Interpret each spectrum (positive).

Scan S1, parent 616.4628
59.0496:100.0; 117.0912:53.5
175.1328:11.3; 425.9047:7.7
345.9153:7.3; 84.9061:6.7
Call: [M+NH4]+ of C30H62O11, probably PPG (10), CC(O)COC(C)COC(C)COC(C)COC(C)COC(C)COC(C)COC(C)COC(C)COC(C)CO. Class: Organooxygen compounds. RT = 4.5 min.
Peak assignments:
  m/z 59.0496 C3H7O+
  m/z 117.0912 C6H13O2+
  m/z 175.1328 C9H19O3+
Chance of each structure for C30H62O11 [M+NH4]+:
  PPG (10), CC(O)COC(C)COC(C)COC(C)COC(C)COC(C)COC(C)COC(C)COC(C)COC(C)CO (0.80)
  CC(O)COC(C)COC(C)COC(C)COC(C)COCC(C)OCC(C)OCC(C)OCC(C)OCC(C)O (0.06)
  not listed (0.14)

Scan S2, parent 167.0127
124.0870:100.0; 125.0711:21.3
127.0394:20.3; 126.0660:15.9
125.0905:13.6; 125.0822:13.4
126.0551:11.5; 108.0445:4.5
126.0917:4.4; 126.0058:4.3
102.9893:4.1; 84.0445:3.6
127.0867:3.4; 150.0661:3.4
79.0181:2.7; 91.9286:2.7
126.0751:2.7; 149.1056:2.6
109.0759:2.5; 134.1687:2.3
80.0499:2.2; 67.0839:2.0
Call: Unknown. RT = 4.5 min

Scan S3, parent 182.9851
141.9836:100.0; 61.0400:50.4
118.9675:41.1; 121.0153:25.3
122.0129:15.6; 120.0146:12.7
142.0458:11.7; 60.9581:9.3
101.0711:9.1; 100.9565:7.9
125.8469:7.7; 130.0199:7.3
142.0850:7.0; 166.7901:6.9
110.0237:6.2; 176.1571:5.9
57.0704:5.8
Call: Unassigned. RT = 4.6 min

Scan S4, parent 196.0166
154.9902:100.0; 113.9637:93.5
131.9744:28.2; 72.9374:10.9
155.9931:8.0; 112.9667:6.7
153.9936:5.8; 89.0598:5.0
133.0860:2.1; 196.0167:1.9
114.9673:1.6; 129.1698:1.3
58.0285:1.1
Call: Likely inorganic or metal-containing ion. RT = 4.6 min

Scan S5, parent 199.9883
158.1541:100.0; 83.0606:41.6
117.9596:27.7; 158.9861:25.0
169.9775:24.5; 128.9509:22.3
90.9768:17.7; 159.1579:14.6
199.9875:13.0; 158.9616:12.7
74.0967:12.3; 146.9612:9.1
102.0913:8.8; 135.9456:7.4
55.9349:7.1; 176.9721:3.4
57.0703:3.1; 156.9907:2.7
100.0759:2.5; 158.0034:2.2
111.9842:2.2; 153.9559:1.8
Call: Likely inorganic or metal-containing ion. A better scan would help confirm this. RT = 4.7 min

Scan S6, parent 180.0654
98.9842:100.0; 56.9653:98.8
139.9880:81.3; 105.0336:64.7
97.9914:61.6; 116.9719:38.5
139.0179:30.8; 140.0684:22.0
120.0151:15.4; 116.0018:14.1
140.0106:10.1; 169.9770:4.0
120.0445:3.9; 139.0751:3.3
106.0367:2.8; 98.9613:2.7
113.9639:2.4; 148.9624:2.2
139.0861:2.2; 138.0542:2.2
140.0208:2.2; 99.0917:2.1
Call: Composition C9H10NO3+; not identified further. Much of the strong signal is not assigned to this ion. RT = 4.6 min

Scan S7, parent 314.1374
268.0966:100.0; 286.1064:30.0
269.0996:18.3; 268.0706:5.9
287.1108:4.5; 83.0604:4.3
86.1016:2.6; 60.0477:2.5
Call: [M+H]+ of C18H19NO4, probably Coumarin 314, CCOC(=O)c1cc2cc3c4c(c2oc1=O)CCCN4CCC3. RT = 4.6 min.
Peak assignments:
  m/z 268.0966 C16H14NO3+ (C2H6O lost)
  m/z 286.1064 C16H16NO4+ (C2H4 lost)
Chance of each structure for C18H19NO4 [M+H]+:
  Coumarin 314, CCOC(=O)c1cc2cc3c4c(c2oc1=O)CCCN4CCC3 (0.87)
  not listed (0.13)

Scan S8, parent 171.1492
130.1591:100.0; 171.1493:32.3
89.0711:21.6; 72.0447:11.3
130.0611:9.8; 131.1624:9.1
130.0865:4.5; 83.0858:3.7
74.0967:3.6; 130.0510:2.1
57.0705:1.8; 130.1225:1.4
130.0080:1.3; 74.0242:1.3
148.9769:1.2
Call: Ion formula probably C9H19N2O+. The call may need more than this one scan. Much of the strong signal is not assigned to this ion. RT = 4.7 min

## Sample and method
MS platform: Q Exactive
Method: C18 RP-UHPLC, Q Exactive, positive mode
Run type: blank
Repository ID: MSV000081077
